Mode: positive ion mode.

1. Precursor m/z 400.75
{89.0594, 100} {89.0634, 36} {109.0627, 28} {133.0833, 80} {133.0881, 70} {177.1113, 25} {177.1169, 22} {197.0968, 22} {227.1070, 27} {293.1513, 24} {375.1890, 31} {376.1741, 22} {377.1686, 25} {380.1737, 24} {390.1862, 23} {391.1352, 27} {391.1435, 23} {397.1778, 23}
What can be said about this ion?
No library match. No formula scored well. Fragments with one fitting formula: 89.0594 C4H9O2+. Possible markers: 89.0594 (polyethylene glycol unit). RT 13.6 min.

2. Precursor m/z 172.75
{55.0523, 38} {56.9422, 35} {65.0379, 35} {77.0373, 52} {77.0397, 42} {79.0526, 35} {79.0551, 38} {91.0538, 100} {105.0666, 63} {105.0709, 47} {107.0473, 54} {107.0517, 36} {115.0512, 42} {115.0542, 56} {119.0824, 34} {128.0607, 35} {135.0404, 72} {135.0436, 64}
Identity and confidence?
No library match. No formula scored well. RT 13.6 min.

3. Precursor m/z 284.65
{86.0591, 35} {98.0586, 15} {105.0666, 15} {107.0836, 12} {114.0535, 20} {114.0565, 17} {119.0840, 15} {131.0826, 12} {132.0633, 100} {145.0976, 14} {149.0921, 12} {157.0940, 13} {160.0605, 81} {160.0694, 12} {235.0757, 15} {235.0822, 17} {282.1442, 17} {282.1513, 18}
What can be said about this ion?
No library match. No formula scored well. RT 13.6 min.

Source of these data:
Species named by the depositors: Water
This injection: material: drinking water passive sampler extract; method: in-house method, reversed-phase LC-HRMS
